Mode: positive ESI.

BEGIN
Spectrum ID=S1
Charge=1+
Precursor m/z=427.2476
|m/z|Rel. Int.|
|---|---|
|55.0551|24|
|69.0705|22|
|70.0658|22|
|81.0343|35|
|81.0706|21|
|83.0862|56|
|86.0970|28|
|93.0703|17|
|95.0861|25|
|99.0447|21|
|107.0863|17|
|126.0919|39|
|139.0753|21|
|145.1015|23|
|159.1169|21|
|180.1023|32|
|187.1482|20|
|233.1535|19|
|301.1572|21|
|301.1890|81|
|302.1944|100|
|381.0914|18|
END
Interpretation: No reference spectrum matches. No formula scored well. By mass alone: 159.1169 C12H15+, 145.1015 C11H13+, 126.0919 C7H12NO+, 107.0863 C8H11+, 99.0447 C5H7O2+, 95.0861 C7H11+, 93.0703 C7H9+, 86.0970 C5H12N+, 83.0862 C6H11+, 81.0706 C6H9+, 81.0343 C5H5O+, 70.0658 C4H8N+, 69.0705 C5H9+. Possible markers: 86.0970 (leucine or isoleucine immonium), 70.0658 (proline immonium). tR 216 s.

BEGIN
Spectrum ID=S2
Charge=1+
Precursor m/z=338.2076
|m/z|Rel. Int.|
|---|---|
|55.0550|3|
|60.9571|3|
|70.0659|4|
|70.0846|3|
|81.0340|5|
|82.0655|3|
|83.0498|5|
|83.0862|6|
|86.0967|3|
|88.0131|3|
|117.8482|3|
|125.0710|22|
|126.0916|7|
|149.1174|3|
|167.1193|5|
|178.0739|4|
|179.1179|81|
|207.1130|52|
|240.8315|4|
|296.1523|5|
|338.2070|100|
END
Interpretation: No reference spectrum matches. Tentative formulas, best first: C17H28N3O4+ (score 0.60, explains 75%). Top candidate: [M+H]+ of C17H27N3O4. Assuming C17H28N3O4+: fragments: 207.1130 C11H15N2O2+, 179.1179 C10H15N2O+, 126.0916 C7H12NO+, 125.0710 C6H9N2O+, 83.0862 C6H11+, 83.0498 C5H7O+, 81.0340 C5H5O+, 70.0659 C4H8N+. tR 221 s.

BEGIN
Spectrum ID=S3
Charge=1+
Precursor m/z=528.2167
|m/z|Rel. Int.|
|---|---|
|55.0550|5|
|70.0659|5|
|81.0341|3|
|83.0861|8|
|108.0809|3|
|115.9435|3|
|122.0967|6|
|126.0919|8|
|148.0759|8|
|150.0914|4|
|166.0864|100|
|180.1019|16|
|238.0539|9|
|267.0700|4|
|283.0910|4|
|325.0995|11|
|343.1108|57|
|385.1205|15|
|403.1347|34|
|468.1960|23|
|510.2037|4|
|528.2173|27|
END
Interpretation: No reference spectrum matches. Tentative formulas, best first: C27H34N3O6S+ (score 0.23, explains 91%). Precursor loses C2H4O2 to 468.1960. By mass alone: 126.0919 C7H12NO+, 122.0967 C8H12N+, 83.0861 C6H11+, 70.0659 C4H8N+, 55.0550 C4H7+. tR 223 s.

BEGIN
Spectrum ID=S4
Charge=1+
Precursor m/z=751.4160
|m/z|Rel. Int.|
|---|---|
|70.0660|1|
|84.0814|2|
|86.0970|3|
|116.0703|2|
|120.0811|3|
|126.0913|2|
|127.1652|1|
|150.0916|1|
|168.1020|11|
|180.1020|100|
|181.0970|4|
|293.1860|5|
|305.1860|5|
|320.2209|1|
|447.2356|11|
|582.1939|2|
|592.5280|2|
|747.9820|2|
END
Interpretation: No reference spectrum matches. Tentative formulas, best first: C42H59N2O10+ (score 0.15, explains 84%). tR 223 s.

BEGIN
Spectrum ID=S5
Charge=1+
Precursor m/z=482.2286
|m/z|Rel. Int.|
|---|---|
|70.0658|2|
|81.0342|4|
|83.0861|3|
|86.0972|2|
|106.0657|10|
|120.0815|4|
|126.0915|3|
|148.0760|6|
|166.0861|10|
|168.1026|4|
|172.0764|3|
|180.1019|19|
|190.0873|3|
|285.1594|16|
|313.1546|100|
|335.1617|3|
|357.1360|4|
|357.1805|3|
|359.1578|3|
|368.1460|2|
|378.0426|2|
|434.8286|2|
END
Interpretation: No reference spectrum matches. Tentative formulas, best first: C26H32N3O6+ (score 0.46, explains 91%). By mass alone: 106.0657 C7H8N+. tR 224 s.

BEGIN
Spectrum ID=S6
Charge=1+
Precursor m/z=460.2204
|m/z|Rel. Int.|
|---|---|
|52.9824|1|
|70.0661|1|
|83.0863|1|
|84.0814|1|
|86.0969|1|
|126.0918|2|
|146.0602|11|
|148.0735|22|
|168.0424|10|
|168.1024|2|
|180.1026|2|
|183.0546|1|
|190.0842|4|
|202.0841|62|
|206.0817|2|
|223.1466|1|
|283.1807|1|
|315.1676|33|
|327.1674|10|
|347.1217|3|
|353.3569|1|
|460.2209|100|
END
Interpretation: Tentative composition C25H31N3NaO4+. Estimated probability 0.66. tR 226 s.
Annotated peaks: 126.0918 C7H12NO+ | 146.0602 C9H8NO+ | 148.0735 C7H11NNaO+ | 168.0424 C9H7NNaO+ | 190.0842 C9H13NNaO2+ | 202.0841 C10H13NNaO2+ | 315.1676 C16H24N2NaO3+ | 327.1674 C17H24N2NaO3+ | 460.2209 C25H31N3NaO4+ (precursor)

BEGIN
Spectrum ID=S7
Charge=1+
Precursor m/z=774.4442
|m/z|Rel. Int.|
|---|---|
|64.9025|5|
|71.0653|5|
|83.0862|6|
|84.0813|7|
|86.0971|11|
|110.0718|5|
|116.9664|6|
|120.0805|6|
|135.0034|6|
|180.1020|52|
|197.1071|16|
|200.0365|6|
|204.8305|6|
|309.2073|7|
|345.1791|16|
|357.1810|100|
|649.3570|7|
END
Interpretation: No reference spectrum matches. No formula scored well. By mass alone: 120.0805 C8H10N+, 110.0718 C5H8N3+, 86.0971 C5H12N+, 84.0813 C5H10N+, 83.0862 C6H11+. tR 226 s.

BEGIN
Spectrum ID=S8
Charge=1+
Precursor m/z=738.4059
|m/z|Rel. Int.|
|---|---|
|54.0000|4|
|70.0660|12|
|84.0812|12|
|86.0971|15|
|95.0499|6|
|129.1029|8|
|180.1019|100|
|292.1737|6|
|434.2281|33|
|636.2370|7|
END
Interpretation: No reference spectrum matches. No formula scored well. By mass alone: 129.1029 C6H13N2O+, 95.0499 C6H7O+, 86.0971 C5H12N+, 84.0812 C5H10N+, 70.0660 C4H8N+. tR 227 s.

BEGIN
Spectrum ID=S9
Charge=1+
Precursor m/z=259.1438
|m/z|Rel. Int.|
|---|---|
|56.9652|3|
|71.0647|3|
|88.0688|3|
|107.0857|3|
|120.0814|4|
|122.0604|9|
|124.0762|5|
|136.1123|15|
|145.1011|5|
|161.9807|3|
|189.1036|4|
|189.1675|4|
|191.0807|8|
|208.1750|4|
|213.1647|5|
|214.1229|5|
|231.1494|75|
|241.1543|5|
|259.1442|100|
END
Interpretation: C15H19N2O2+; most likely C15H18N2O2 as [M+H]+. No structure assigned. Estimated probability 0.81. tR 229 s.
Ranked candidates for C15H18N2O2 [M+H]+: 33% CCC1=C(C)C(=O)NC1=Cc1[nH]c(C=O)c(C)c1C | 67% something else
Annotated peaks: 107.0857 C8H11+ | 120.0814 C8H10N+ | 122.0604 C7H8NO+ | 124.0762 C7H10NO+ | 136.1123 C9H14N+ | 145.1011 C11H13+ | 189.1036 C11H13N2O+ (C4H6O lost) | 214.1229 C14H16NO+ (CH3NO lost) | 231.1494 C14H19N2O+ (CO lost) | 259.1442 C15H19N2O2+ (precursor)

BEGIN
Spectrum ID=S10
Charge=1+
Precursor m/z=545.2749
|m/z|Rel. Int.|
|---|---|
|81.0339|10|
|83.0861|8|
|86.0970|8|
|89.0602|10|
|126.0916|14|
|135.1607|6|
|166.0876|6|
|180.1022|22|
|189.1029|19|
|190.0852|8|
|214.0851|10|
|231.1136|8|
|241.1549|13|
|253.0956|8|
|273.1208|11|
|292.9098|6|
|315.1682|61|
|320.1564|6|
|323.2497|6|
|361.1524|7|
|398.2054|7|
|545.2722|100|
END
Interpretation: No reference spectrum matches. No formula scored well. By mass alone: 126.0916 C7H12NO+, 89.0602 C4H9O2+, 86.0970 C5H12N+, 83.0861 C6H11+, 81.0339 C5H5O+. Possible markers: 89.0602 (polyethylene glycol unit). tR 229 s.

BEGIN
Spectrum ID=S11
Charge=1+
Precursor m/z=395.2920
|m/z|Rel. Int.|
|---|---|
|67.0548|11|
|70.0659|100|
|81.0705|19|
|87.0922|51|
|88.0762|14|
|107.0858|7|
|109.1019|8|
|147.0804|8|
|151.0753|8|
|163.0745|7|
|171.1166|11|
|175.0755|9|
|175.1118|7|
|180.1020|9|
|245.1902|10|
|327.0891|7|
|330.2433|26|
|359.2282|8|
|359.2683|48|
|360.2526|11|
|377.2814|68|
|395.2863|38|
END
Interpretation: C22H39N2O4+; most likely C22H38N2O4 as [M+H]+. No structure assigned. Estimated probability 0.83. tR 231 s.
Annotated peaks: 67.0548 C5H7+ | 70.0659 C4H8N+ | 81.0705 C6H9+ | 87.0922 C4H11N2+ | 88.0762 C4H10NO+ | 107.0858 C8H11+ | 109.1019 C8H13+ | 147.0804 C10H11O+ | 151.0753 C9H11O2+ | 171.1166 C13H15+ | 175.0755 C11H11O2+ | 175.1118 C12H15O+ | 180.1020 C10H14NO2+ | 245.1902 C17H25O+ | 330.2433 C21H32NO2+ (CH7NO2 lost) | 360.2526 C22H34NO3+ (H2O + NH3 lost) | 377.2814 C22H37N2O3+ (H2O lost)

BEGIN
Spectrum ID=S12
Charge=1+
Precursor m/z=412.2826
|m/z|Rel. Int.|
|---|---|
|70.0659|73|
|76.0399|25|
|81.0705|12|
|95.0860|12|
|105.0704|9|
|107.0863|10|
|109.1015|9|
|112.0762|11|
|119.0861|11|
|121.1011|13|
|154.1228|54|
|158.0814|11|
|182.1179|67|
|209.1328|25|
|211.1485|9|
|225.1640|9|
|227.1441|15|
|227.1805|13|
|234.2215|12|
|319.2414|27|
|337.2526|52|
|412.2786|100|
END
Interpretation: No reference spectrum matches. No formula scored well. Precursor loses C2H5NO2 to 337.2526. By mass alone: 158.0814 C7H12NO3+, 154.1228 C9H16NO+, 121.1011 C9H13+, 119.0861 C9H11+, 112.0762 C6H10NO+, 109.1015 C8H13+, 107.0863 C8H11+, 105.0704 C8H9+, 95.0860 C7H11+, 81.0705 C6H9+, 76.0399 C2H6NO2+, 70.0659 C4H8N+. Possible markers: 70.0659 (proline immonium). tR 233 s.

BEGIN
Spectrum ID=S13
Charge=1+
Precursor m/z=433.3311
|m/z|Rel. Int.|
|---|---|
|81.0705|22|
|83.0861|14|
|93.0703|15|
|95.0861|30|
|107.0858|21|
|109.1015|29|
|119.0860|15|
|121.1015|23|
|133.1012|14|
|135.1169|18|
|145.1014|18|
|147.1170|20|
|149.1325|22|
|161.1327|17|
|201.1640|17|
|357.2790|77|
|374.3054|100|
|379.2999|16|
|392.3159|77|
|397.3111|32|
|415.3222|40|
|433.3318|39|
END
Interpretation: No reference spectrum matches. No formula scored well. Precursor loses H2O to 415.3222, 2 H2O to 397.3111, 3 H2O to 379.2999. By mass alone: 161.1327 C12H17+, 149.1325 C11H17+, 147.1170 C11H15+, 145.1014 C11H13+, 135.1169 C10H15+, 133.1012 C10H13+, 121.1015 C9H13+, 119.0860 C9H11+, 109.1015 C8H13+, 107.0858 C8H11+, 95.0861 C7H11+, 93.0703 C7H9+, 83.0861 C6H11+, 81.0705 C6H9+. tR 234 s.

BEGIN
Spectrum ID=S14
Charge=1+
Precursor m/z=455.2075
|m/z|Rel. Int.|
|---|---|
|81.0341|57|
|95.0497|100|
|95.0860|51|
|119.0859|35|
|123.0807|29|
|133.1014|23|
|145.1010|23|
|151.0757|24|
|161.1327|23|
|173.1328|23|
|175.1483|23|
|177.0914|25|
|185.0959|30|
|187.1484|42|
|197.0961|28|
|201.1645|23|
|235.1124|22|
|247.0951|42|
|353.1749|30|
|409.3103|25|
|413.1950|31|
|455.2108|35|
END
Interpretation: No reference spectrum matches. Tentative formulas, best first: C27H27N4O3+ (score 0.32, explains 91%); C26H31O7+ (score 0.22, explains 85%). By mass alone: 173.1328 C13H17+, 161.1327 C12H17+, 145.1010 C11H13+, 133.1014 C10H13+, 123.0807 C8H11O+, 119.0859 C9H11+, 95.0860 C7H11+, 95.0497 C6H7O+, 81.0341 C5H5O+. tR 237 s.

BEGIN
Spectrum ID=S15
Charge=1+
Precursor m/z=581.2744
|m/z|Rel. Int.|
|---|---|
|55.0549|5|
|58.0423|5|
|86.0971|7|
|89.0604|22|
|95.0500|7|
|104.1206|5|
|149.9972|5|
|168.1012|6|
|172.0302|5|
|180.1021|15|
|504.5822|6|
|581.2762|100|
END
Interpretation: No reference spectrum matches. No formula scored well. By mass alone: 95.0500 C6H7O+, 89.0604 C4H9O2+, 86.0971 C5H12N+, 55.0549 C4H7+. Possible markers: 89.0604 (polyethylene glycol unit), 86.0971 (leucine or isoleucine immonium). tR 237 s.

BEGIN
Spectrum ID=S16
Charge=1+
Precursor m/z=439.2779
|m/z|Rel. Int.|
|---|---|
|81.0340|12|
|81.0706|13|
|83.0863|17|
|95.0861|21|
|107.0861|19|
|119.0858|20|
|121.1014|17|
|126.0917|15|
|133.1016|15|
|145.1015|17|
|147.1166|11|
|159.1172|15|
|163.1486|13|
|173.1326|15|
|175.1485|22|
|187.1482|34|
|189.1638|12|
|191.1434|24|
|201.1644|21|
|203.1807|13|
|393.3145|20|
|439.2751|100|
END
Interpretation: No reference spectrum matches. Tentative formulas, best first: C27H39N2OS+ (score 0.18, explains 95%). By mass alone: 173.1326 C13H17+, 163.1486 C12H19+, 159.1172 C12H15+, 147.1166 C11H15+, 145.1015 C11H13+, 133.1016 C10H13+, 126.0917 C7H12NO+, 121.1014 C9H13+, 119.0858 C9H11+, 107.0861 C8H11+, 95.0861 C7H11+, 83.0863 C6H11+, 81.0706 C6H9+, 81.0340 C5H5O+. tR 239 s.

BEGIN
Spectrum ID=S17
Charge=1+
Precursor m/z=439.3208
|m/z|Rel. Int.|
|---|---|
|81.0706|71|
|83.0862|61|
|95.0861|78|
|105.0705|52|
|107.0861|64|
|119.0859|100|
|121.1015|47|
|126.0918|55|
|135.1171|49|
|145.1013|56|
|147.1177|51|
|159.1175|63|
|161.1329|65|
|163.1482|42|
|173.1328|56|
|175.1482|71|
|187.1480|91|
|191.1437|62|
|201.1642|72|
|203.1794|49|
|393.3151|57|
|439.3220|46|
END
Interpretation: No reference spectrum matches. No formula scored well. Precursor loses CH2O2 to 393.3151. By mass alone: 173.1328 C13H17+, 163.1482 C12H19+, 161.1329 C12H17+, 159.1175 C12H15+, 147.1177 C11H15+, 145.1013 C11H13+, 135.1171 C10H15+, 126.0918 C7H12NO+, 121.1015 C9H13+, 119.0859 C9H11+, 107.0861 C8H11+, 105.0705 C8H9+, 95.0861 C7H11+, 83.0862 C6H11+, 81.0706 C6H9+. tR 239 s.

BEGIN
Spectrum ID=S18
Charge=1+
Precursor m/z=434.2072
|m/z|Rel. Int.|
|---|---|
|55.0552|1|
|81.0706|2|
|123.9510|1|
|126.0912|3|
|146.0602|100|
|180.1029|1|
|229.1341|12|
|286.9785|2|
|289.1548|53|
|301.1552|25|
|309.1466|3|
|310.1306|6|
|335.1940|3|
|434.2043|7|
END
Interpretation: C25H28N3O4+; most likely C25H27N3O4 as [M+H]+. No structure assigned. Estimated probability 0.81. tR 240 s.
Annotated peaks: 146.0602 C9H8NO+ | 229.1341 C14H17N2O+ | 289.1548 C16H21N2O3+ | 301.1552 C17H21N2O3+ | 434.2043 C25H28N3O4+ (precursor)

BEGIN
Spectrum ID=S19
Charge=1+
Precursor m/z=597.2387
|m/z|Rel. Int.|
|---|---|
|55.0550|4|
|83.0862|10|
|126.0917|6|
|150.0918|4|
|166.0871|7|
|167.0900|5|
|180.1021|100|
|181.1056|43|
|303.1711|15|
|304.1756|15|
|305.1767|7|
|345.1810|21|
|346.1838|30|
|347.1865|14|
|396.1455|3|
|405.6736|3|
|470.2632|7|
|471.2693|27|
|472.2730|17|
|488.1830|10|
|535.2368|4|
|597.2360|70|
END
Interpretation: [M+Na]+ of C33H35FN2O6; probably para-Hydroxyatorvastatin, CC(C)c1c(C(=O)Nc2ccc(O)cc2)c(-c2ccccc2)c(-c2ccc(F)cc2)n1CCC(O)CC(O)CC(=O)O or a near isomer. Likely class: Pyrroles. This ion alone may not settle the call. Estimated probability 0.79. tR 247 s.
Annotated peaks: 55.0550 C4H7+ | 83.0862 C6H11+ | 126.0917 C7H12NO+ | 150.0918 C9H12NO+ | 180.1021 C10H14NO2+ | 304.1756 C14H26NO6+ | 488.1830 C30H27NNaO4+ | 535.2368 C32H33FN2NaO3+ (CH2O3 lost) | 597.2360 C33H35FN2NaO6+ (precursor)

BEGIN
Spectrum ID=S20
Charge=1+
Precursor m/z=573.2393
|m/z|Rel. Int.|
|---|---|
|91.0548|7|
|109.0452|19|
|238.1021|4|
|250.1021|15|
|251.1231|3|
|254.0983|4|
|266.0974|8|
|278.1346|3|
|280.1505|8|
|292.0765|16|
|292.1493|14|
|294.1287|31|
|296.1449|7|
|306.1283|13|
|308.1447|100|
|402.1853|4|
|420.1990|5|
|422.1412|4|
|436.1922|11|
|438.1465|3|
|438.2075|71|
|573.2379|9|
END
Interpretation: C33H34FN2O6+; most likely C33H33FN2O6 as [M+H]+. No structure assigned. Estimated probability 0.75. tR 254 s.
Annotated peaks: 109.0452 C7H6F+ | 280.1505 C19H19FN+ | 292.1493 C20H19FN+ | 402.1853 C29H24NO+ | 420.1990 C26H27FNO3+ | 573.2379 C33H34FN2O6+ (precursor)

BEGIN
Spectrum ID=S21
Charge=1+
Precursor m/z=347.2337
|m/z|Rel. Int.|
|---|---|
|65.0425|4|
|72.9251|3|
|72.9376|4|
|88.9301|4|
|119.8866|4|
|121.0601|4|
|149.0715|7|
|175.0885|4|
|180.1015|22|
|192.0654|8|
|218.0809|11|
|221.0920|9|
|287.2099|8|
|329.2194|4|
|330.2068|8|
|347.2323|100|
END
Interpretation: C20H31N2O3+; most likely C20H30N2O3 as [M+H]+. No structure assigned. Estimated probability 0.84. tR 258 s.
Annotated peaks: 121.0601 C3H9N2O3+ | 149.0715 C8H9N2O+ | 180.1015 C10H14NO2+ | 192.0654 C10H10NO3+ | 218.0809 C12H12NO3+ | 221.0920 C11H13N2O3+ | 330.2068 C20H28NO3+ (NH3 lost) | 347.2323 C20H31N2O3+ (precursor)

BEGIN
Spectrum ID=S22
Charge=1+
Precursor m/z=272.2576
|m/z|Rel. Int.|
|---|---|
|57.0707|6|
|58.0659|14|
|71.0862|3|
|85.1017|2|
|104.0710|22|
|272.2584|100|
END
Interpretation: [M+H]+ of C16H33NO2; probably 2-(Dodecyldimethylammonio)acetate, CCCCCCCCCCCC[N+](C)(C)CC(=O)[O-] or a near isomer. Likely class: Carboxylic acids and derivatives. Estimated probability 0.82. tR 264 s.
Ranked candidates for C16H33NO2 [M+H]+: 82% 2-(Dodecyldimethylammonio)acetate, CCCCCCCCCCCC[N+](C)(C)CC(=O)[O-] | 18% something else
Annotated peaks: 57.0707 C4H9+ | 58.0659 C3H8N+ | 71.0862 C5H11+ | 85.1017 C6H13+ | 104.0710 C4H10NO2+ | 272.2584 C16H34NO2+ (precursor)

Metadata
Source: Homo sapiens
Acquired on: Q Exactive
Treatment: anti-inflammatory diet
Extract: methanol-water (1:1)
Clinical group: rheumatoid arthritis
Material: feces
Method: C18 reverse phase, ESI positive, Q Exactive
Time: visit T1
Title: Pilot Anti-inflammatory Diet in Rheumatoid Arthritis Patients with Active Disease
Tags: rheumatoid arthritis, diet
